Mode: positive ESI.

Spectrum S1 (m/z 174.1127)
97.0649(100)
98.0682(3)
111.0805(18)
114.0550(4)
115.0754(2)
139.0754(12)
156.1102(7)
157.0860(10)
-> C8H16NO3+; most likely C8H12O3 as [M+NH4]+. No structure assigned. A better scan would help confirm this. Estimated probability 0.88. RT 3.0 min.
Peaks:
157.0860 = C8H13O3+ (loss of NH3)
139.0754 = C8H11O2+ (loss of H2O + NH3)
111.0805 = C7H11O+ (loss of CH5NO2)
97.0649 = C6H9O+ (loss of C2H7NO2)

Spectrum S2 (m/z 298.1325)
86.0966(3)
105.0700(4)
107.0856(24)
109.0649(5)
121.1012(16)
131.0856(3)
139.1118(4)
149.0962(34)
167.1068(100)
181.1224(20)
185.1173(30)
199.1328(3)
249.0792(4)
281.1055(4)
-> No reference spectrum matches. Ranked ion formulas (unconfirmed): C11H24NO6S+ (score 0.30, explains 92%). Low-mass fragments fit 167.1068 C10H15O2+, 109.0649 C7H9O+, 107.0856 C8H11+. RT 3.4 min.

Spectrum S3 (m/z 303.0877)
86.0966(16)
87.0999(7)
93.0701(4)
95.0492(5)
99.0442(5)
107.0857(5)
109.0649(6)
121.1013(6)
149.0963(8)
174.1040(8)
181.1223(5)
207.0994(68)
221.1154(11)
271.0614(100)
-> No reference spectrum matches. Formula: undetermined. Losses from the precursor: CH4O to 271.0614. Low-mass fragments fit 109.0649 C7H9O+, 107.0857 C8H11+, 95.0492 C6H7O+, 86.0966 C5H12N+. Commonly read as 86.0966 (leucine or isoleucine immonium), though other structures fit. RT 3.4 min.

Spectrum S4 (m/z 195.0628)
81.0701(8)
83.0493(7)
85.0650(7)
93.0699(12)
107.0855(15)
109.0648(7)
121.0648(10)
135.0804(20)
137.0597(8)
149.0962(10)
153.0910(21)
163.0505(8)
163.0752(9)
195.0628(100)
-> Tentative composition C8H12NaO4+. This ion alone may not settle the call. RT 3.7 min.

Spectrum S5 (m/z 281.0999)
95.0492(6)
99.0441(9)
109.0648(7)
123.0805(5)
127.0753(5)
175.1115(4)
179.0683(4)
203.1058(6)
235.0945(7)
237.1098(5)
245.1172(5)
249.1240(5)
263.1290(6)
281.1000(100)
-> Tentative composition C12H18NaO6+. Estimated probability 0.62. RT 3.9 min.
Peaks:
281.1000 = C12H18NaO6+ precursor
237.1098 = C11H18NaO4+ (loss of CO2)
235.0945 = C11H16NaO4+ (loss of CH2O2)
179.0683 = C8H12NaO3+
127.0753 = C7H11O2+
109.0648 = C7H9O+
99.0441 = C5H7O2+
95.0492 = C6H7O+

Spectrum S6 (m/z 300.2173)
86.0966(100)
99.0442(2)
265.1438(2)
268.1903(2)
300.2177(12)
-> Tentative composition C16H30NO4+. Estimated probability 0.87. RT 3.9 min.
Peaks:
300.2177 = C16H30NO4+ precursor
86.0966 = C5H12N+

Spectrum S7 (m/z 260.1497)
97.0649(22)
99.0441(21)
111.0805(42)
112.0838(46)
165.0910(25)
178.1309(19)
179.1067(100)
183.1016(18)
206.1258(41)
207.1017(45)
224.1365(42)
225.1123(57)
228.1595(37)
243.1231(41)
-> Tentative composition C12H22NO5+. Estimated probability 0.81. RT 3.9 min.
Peaks:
243.1231 = C12H19O5+ (loss of NH3)
225.1123 = C12H17O4+ (loss of H2O + NH3)
207.1017 = C12H15O3+ (loss of 2 H2O + NH3)
183.1016 = C10H15O3+ (loss of C2H7NO2)
179.1067 = C11H15O2+ (loss of CH7NO3)
111.0805 = C7H11O+
99.0441 = C5H7O2+
97.0649 = C6H9O+

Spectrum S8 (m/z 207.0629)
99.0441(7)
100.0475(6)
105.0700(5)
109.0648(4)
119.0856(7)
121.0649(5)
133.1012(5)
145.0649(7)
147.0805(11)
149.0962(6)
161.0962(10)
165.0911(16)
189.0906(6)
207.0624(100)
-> Composition C9H12NaO4+; not identified further. This ion alone may not settle the call. RT 4.2 min.

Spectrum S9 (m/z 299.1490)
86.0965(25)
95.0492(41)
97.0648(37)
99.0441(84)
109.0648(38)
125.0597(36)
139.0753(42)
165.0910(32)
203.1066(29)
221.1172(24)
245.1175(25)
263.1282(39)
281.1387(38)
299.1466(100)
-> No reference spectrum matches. Formula: undetermined. Losses from the precursor: H2O to 281.1387, 2 H2O to 263.1282, 3 H2O to 245.1175. Low-mass fragments fit 139.0753 C8H11O2+, 109.0648 C7H9O+, 99.0441 C5H7O2+, 97.0648 C6H9O+, 95.0492 C6H7O+, 86.0965 C5H12N+. Commonly read as 86.0965 (leucine or isoleucine immonium), though other structures fit. RT 4.4 min.

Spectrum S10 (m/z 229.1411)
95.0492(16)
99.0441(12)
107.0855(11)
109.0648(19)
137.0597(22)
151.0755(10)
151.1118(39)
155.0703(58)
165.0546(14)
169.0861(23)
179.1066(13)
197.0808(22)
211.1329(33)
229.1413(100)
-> Composition C10H22NaO4+; not identified further. This ion alone may not settle the call. RT 4.5 min.

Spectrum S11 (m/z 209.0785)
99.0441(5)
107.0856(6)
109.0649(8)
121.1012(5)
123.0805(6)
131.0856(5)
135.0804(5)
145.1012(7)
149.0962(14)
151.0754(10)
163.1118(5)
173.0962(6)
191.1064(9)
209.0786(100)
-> C9H14NaO4+; most likely C9H14O4 as [M+Na]+. No structure assigned. This ion alone may not settle the call. Estimated probability 0.74. RT 4.5 min.
Peaks:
209.0786 = C9H14NaO4+ precursor
151.0754 = C9H11O2+ (loss of H3NaO2)
109.0649 = C7H9O+
107.0856 = C8H11+
99.0441 = C5H7O2+

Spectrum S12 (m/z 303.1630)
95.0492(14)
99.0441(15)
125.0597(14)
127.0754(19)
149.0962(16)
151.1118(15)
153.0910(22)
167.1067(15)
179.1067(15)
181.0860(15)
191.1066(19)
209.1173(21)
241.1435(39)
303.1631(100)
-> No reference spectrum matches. Ranked ion formulas (unconfirmed): C15H27O4S+ (score 0.88, explains 96%). The first would be C15H26O4S as [M+H]+. If C15H27O4S+: peaks explained: 241.1435 C13H21O4+, 209.1173 C12H17O3+, 191.1066 C12H15O2+, 181.0860 C10H13O3+, 179.1067 C11H15O2+, 167.1067 C10H15O2+, 153.0910 C9H13O2+, 151.1118 C10H15O+, 127.0754 C7H11O2+, 99.0441 C5H7O2+, 95.0492 C6H7O+. RT 4.6 min.

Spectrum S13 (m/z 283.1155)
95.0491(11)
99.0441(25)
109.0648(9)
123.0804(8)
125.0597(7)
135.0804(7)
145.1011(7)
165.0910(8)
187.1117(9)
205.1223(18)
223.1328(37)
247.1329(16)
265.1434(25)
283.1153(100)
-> Composition C12H20NaO6+; not identified further. This ion alone may not settle the call. Estimated probability 0.95. RT 5.0 min.
Peaks:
283.1153 = C12H20NaO6+ precursor
109.0648 = C7H9O+
99.0441 = C5H7O2+
95.0491 = C6H7O+

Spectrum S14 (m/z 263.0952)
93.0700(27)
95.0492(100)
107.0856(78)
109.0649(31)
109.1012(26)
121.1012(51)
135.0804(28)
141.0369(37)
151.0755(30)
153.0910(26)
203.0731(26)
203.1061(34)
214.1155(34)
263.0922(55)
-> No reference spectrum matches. Ranked ion formulas (unconfirmed): C11H19O5S+ (score 0.54, explains 81%). The first would be C11H18O5S as [M+H]+. If C11H19O5S+: fragment formulas: 203.0731 C9H15O3S+, 153.0910 C9H13O2+, 151.0755 C9H11O2+, 141.0369 C7H9OS+, 109.1012 C8H13+, 109.0649 C7H9O+, 107.0856 C8H11+, 95.0492 C6H7O+, 93.0700 C7H9+. Losses from the precursor: C2H4O2 to 203.0731. RT 5.1 min.

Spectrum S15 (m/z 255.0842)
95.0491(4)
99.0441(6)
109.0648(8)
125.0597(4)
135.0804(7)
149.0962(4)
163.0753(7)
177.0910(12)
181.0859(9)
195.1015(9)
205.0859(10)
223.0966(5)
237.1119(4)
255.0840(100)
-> Tentative composition C10H16NaO6+. Estimated probability 0.56. RT 5.5 min.
Peaks:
255.0840 = C10H16NaO6+ precursor
181.0859 = C10H13O3+ (loss of H3NaO3)
163.0753 = C10H11O2+ (loss of H5NaO4)
109.0648 = C7H9O+
99.0441 = C5H7O2+
95.0491 = C6H7O+

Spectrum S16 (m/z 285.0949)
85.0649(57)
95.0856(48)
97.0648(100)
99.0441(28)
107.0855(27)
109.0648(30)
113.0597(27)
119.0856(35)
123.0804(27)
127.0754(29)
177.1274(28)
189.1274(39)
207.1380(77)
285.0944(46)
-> Tentative composition C11H18NaO7+. This ion alone may not settle the call. Estimated probability 0.80. RT 5.8 min.
Peaks:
285.0944 = C11H18NaO7+ precursor
127.0754 = C7H11O2+
119.0856 = C9H11+
113.0597 = C6H9O2+
109.0648 = C7H9O+
107.0855 = C8H11+
99.0441 = C5H7O2+
97.0648 = C6H9O+
95.0856 = C7H11+
85.0649 = C5H9O+

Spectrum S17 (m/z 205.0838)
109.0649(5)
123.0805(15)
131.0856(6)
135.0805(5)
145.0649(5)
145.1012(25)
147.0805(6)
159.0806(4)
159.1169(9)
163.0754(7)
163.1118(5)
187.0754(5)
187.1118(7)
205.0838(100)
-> Tentative composition C10H14NaO3+. Estimated probability 0.82. RT 5.9 min.
Peaks:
205.0838 = C10H14NaO3+ precursor
163.0754 = C10H11O2+ (loss of H3NaO)
147.0805 = C10H11O+ (loss of H3NaO2)
145.0649 = C10H9O+ (loss of H5NaO2)
131.0856 = C10H11+ (loss of H3NaO3)
109.0649 = C7H9O+ (loss of C3H5NaO2)

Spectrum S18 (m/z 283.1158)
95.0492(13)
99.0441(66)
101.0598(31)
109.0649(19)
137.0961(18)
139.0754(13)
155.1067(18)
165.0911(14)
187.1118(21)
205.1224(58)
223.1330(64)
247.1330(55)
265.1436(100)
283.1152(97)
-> Composition C12H20NaO6+; not identified further. This ion alone may not settle the call. RT 5.9 min.

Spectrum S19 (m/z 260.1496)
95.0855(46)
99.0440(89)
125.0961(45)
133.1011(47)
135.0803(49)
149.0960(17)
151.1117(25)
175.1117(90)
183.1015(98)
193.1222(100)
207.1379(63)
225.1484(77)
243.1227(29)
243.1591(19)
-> Tentative composition C12H22NO5+. Estimated probability 0.89. RT 5.9 min.
Peaks:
243.1227 = C12H19O5+ (loss of NH3)
183.1015 = C10H15O3+ (loss of C2H7NO2)
151.1117 = C10H15O+
125.0961 = C8H13O+
99.0440 = C5H7O2+
95.0855 = C7H11+

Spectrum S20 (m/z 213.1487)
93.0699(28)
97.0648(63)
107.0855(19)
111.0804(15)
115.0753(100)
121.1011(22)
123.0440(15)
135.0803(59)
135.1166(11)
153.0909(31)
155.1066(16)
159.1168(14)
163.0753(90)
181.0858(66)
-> C12H21O3+; most likely C12H20O3 as [M+H]+. No structure assigned. Estimated probability 0.75. RT 6.0 min.
Peaks:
159.1168 = C12H15+ (loss of 3 H2O)
155.1066 = C9H15O2+ (loss of C3H6O)
153.0909 = C9H13O2+ (loss of C3H8O)
135.1166 = C10H15+ (loss of C2H6O3)
115.0753 = C6H11O2+ (loss of C6H10O)
111.0804 = C7H11O+
107.0855 = C8H11+
97.0648 = C6H9O+
93.0699 = C7H9+

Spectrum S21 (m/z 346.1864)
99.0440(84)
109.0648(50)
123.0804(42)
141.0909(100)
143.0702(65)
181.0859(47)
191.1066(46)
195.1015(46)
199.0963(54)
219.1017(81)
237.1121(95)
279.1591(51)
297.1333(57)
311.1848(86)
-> Tentative composition C16H28NO7+. Estimated probability 0.81. RT 6.7 min.
Peaks:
297.1333 = C15H21O6+ (loss of CH7NO)
237.1121 = C13H17O4+
219.1017 = C13H15O3+
199.0963 = C10H15O4+
195.1015 = C11H15O3+
181.0859 = C10H13O3+
143.0702 = C7H11O3+
141.0909 = C8H13O2+
109.0648 = C7H9O+
99.0440 = C5H7O2+

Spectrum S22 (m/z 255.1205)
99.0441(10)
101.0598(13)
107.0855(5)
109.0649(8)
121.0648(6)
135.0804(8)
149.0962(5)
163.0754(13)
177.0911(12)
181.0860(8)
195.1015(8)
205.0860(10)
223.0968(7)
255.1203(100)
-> Tentative composition C11H20NaO5+. Estimated probability 0.75. RT 6.7 min.
Peaks:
255.1203 = C11H20NaO5+ precursor
195.1015 = C11H15O3+ (loss of H5NaO2)
181.0860 = C10H13O3+ (loss of CH7NaO2)
177.0911 = C11H13O2+ (loss of H7NaO3)
163.0754 = C10H11O2+ (loss of CH9NaO3)
109.0649 = C7H9O+
107.0855 = C8H11+
101.0598 = C5H9O2+
99.0441 = C5H7O2+

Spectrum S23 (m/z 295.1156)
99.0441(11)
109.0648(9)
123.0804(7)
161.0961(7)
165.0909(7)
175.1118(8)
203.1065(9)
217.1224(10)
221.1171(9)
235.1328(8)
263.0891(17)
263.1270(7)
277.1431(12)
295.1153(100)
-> Tentative composition C13H20NaO6+. Estimated probability 0.53. RT 6.7 min.
Peaks:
295.1153 = C13H20NaO6+ precursor
263.0891 = C12H16NaO5+ (loss of CH4O)
221.1171 = C13H17O3+ (loss of H3NaO3)
203.1065 = C13H15O2+ (loss of H5NaO4)
175.1118 = C12H15O+
161.0961 = C11H13O+
109.0648 = C7H9O+
99.0441 = C5H7O2+

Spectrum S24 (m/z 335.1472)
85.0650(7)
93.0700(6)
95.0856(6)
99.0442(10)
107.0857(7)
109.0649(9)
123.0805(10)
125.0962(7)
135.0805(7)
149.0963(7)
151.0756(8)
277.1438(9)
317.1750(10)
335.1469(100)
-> C16H24NaO6+; most likely C16H24O6 as [M+Na]+. No structure assigned. Estimated probability 0.97. RT 6.9 min.
Peaks:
335.1469 = C16H24NaO6+ precursor
277.1438 = C16H21O4+ (loss of H3NaO2)
151.0756 = C9H11O2+
125.0962 = C8H13O+
109.0649 = C7H9O+
107.0857 = C8H11+
99.0442 = C5H7O2+
95.0856 = C7H11+
93.0700 = C7H9+
85.0650 = C5H9O+

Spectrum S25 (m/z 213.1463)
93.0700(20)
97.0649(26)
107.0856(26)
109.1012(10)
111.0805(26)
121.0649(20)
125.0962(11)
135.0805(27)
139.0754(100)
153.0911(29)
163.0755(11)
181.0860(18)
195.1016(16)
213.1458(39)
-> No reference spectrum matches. Formula: undetermined. Low-mass fragments fit 153.0911 C9H13O2+, 139.0754 C8H11O2+. RT 6.9 min.

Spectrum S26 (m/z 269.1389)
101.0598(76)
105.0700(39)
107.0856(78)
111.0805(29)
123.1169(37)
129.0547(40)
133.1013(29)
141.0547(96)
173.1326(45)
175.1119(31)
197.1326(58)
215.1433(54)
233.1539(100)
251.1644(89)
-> Composition C14H21O5+; not identified further. Estimated probability 0.91. RT 7.0 min.
Peaks:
175.1119 = C12H15O+ (loss of C2H6O4)
173.1326 = C13H17+ (loss of CH4O5)
141.0547 = C7H9O3+
129.0547 = C6H9O3+
123.1169 = C9H15+
111.0805 = C7H11O+
107.0856 = C8H11+
105.0700 = C8H9+
101.0598 = C5H9O2+

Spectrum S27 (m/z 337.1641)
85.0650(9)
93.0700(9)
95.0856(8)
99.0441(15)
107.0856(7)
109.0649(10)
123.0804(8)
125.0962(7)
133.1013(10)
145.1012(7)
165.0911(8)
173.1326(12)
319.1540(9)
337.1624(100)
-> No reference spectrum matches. Ranked ion formulas (unconfirmed): C18H25O6+ (score 0.86, explains 100%). The first would be C18H24O6 as [M+H]+. If C18H25O6+: peaks explained: 319.1540 C18H23O5+, 173.1326 C13H17+, 125.0962 C8H13O+, 109.0649 C7H9O+, 107.0856 C8H11+, 99.0441 C5H7O2+, 95.0856 C7H11+, 93.0700 C7H9+, 85.0650 C5H9O+. Losses from the precursor: H2O to 319.1540. RT 7.1 min.

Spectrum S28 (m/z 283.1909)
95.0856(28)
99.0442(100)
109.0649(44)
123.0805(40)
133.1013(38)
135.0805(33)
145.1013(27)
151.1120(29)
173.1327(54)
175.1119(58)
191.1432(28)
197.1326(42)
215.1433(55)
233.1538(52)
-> C16H27O4+; most likely C16H26O4 as [M+H]+. No structure assigned. Estimated probability 0.85. RT 7.1 min.
Peaks:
233.1538 = C15H21O2+ (loss of CH6O2)
215.1433 = C15H19O+ (loss of CH8O3)
197.1326 = C15H17+ (loss of CH10O4)
191.1432 = C13H19O+ (loss of C3H8O3)
173.1327 = C13H17+
151.1120 = C10H15O+
109.0649 = C7H9O+
99.0442 = C5H7O2+
95.0856 = C7H11+

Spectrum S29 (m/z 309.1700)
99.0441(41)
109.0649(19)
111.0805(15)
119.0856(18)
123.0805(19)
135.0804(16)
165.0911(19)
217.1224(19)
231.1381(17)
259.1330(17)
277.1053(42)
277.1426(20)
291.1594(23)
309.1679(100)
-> Composition C17H25O5+; not identified further. Estimated probability 1.00. RT 7.1 min.
Peaks:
309.1679 = C17H25O5+ precursor
291.1594 = C17H23O4+ (loss of H2O)
277.1426 = C16H21O4+ (loss of CH4O)
259.1330 = C16H19O3+ (loss of CH6O2)
231.1381 = C15H19O2+ (loss of C2H6O3)
217.1224 = C14H17O2+ (loss of C3H8O3)
119.0856 = C9H11+
111.0805 = C7H11O+
109.0649 = C7H9O+
99.0441 = C5H7O2+

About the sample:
Source given for the study: environmental samples
Acquired on: Q Exactive
Study design: Non-targeted metabolomics of dissolved organic matter extracted from seawater of a Patagonian fjord. Samples were taken at several stations and depths.
Preparation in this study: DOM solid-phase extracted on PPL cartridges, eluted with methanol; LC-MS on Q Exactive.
Setting: water depth 150 m
Extract: PPL solid-phase extraction, methanol
Material: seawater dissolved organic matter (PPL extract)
Dataset: DOM - Patagonia Fjord
